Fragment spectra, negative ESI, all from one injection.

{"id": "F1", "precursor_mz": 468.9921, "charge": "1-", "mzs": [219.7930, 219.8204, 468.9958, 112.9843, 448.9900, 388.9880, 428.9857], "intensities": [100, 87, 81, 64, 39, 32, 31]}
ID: Likely inorganic or metal-containing ion. (p = 0.65) The spectrum may be mixed. Eluted at 447 s. Collision energy 40.

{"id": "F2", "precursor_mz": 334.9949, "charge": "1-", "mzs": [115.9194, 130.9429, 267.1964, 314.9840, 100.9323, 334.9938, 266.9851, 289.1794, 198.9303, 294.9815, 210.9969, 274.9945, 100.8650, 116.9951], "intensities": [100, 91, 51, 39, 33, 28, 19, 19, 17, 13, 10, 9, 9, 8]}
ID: Likely inorganic or metal-containing ion. (p = 0.80) The spectrum may be mixed. Eluted at 448 s. Collision energy 40.

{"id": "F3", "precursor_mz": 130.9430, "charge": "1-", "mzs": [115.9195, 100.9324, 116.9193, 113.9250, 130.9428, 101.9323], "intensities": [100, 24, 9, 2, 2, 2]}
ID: Likely inorganic or metal-containing ion. (p = 0.80). Eluted at 448 s. Collision energy 40.

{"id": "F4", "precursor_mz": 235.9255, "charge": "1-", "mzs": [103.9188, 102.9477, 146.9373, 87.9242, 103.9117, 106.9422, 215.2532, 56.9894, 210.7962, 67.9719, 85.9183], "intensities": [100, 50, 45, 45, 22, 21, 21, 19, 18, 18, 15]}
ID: Likely inorganic or metal-containing ion. (p = 0.80). Eluted at 448 s. Collision energy 40.

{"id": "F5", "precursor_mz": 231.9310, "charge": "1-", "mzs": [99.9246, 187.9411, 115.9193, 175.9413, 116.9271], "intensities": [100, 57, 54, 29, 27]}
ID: Likely inorganic or metal-containing ion. (p = 0.80). Eluted at 448 s. Collision energy 40.

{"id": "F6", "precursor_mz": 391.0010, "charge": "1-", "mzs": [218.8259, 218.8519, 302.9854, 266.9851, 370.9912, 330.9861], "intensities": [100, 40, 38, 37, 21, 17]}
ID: Likely inorganic or metal-containing ion. (p = 0.65). Eluted at 449 s. Collision energy 40.

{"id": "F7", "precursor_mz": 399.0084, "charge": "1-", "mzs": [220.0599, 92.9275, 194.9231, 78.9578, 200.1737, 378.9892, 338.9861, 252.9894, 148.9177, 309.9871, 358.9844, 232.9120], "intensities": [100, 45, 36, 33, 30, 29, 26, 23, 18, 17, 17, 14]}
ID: Likely inorganic or metal-containing ion. This scan alone may not settle the call. (p = 0.78) The spectrum may be mixed. Eluted at 449 s. Collision energy 40.

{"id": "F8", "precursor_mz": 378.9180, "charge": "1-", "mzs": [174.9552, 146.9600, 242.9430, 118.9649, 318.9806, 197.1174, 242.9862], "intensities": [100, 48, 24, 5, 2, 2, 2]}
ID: Likely inorganic or metal-containing ion. (p = 0.80). Eluted at 449 s. Collision energy 40.

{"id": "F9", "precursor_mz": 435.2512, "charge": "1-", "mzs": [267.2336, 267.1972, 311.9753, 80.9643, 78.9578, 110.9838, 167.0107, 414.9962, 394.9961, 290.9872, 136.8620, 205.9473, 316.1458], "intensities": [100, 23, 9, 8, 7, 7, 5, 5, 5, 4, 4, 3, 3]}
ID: Likely the lipid LPA 18:1 (C21H41O7P, [M-H]-). (p = 0.90) The spectrum may be mixed. Eluted at 449 s. Collision energy 40.
Peak formulas, by exact mass: m/z 267.2336 C17H31O2- | m/z 267.1972 C16H27O3- | m/z 110.9838 CH4O4P- | m/z 78.9578 O3P-

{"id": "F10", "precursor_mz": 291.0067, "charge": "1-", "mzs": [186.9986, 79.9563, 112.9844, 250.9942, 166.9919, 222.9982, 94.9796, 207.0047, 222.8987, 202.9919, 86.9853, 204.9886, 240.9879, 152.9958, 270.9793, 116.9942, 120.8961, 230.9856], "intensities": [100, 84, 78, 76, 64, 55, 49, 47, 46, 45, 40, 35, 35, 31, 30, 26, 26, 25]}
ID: Losses from the precursor: C2H4O2 to 230.9856. Candidate ion formulas, none certain: C10H6F3N2O3S-, score 0.61. Assuming C10H6F3N2O3S-: assigned ions: 230.9856 C8H2F3N2OS-, 207.0047 C6H5F2N2O2S-, 116.9942 C5F3-, 94.9796 CH3O3S-. Eluted at 449 s. Collision energy 40.

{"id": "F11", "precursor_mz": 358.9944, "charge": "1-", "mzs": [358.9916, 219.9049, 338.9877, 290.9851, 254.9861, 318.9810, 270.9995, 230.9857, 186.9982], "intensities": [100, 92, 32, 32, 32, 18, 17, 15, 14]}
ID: Likely inorganic or metal-containing ion. This scan alone may not settle the call. (p = 0.78). Eluted at 449 s. Collision energy 40.

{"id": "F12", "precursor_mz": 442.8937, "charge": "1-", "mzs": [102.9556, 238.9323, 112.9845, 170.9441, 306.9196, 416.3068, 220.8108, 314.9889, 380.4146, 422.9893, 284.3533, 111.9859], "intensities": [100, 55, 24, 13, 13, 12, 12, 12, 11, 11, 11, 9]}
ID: Likely inorganic or metal-containing ion. (p = 0.80) The spectrum may be mixed. Eluted at 450 s. Collision energy 40.

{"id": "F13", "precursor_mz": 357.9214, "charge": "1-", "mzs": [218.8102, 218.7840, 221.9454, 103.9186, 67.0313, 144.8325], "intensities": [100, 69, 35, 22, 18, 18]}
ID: Likely inorganic or metal-containing ion. (p = 0.65). Eluted at 450 s. Collision energy 40.

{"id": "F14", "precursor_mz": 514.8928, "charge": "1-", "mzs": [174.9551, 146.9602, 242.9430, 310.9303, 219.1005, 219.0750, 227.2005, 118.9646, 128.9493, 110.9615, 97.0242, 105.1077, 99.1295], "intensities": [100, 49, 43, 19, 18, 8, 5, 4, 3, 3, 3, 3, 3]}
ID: Likely inorganic or metal-containing ion. This scan alone may not settle the call. (p = 0.78). Eluted at 450 s. Collision energy 40.

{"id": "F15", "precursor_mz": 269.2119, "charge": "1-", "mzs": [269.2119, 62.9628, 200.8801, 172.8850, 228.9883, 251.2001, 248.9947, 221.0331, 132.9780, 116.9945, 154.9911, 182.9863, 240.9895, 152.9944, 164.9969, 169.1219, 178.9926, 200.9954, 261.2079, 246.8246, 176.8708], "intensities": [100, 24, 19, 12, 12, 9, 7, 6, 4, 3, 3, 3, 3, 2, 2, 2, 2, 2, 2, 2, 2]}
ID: Ion formula C16H29O3-; adduct and structure open. This scan alone may not settle the call. Eluted at 450 s. Collision energy 40.

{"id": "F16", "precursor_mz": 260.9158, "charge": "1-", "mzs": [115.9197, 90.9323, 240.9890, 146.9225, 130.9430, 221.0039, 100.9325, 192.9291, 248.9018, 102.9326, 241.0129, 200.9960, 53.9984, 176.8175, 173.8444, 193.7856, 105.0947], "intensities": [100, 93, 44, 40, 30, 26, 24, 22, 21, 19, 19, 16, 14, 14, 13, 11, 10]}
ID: Likely inorganic or metal-containing ion. (p = 0.80). Eluted at 450 s. Collision energy 40.

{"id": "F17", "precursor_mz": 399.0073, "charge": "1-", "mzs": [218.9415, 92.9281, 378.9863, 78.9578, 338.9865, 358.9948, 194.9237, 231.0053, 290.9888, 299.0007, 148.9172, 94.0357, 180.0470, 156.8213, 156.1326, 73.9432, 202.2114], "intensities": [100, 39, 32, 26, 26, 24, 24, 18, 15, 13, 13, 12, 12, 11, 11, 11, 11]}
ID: Likely inorganic or metal-containing ion. This scan alone may not settle the call. (p = 0.78) The spectrum may be mixed. Eluted at 451 s. Collision energy 40.

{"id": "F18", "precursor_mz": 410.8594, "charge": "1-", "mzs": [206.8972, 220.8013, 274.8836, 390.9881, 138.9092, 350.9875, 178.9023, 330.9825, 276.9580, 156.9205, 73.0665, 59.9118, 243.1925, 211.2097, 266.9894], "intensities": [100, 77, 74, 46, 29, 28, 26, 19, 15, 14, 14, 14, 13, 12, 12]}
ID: Likely inorganic or metal-containing ion. (p = 0.80) The spectrum may be mixed. Eluted at 451 s. Collision energy 40.

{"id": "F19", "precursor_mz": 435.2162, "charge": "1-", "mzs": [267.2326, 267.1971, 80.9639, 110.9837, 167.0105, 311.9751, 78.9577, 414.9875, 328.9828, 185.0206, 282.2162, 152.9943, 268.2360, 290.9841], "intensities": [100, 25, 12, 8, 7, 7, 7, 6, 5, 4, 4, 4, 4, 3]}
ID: Candidate ion formulas, none certain: C20H36O8P-, score 0.50. The spectrum may be mixed. Eluted at 451 s. Collision energy 40.

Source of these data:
Species: Edwardsiella tarda
Mass spectrometer: Agilent 6470A
Treatment: exogenous L-arginine
Strain: ATCC 15947
Medium: M9 minimal medium
Time: 5 h
Material: Bacterial cells
Sample: sample source: Wild-type
Study: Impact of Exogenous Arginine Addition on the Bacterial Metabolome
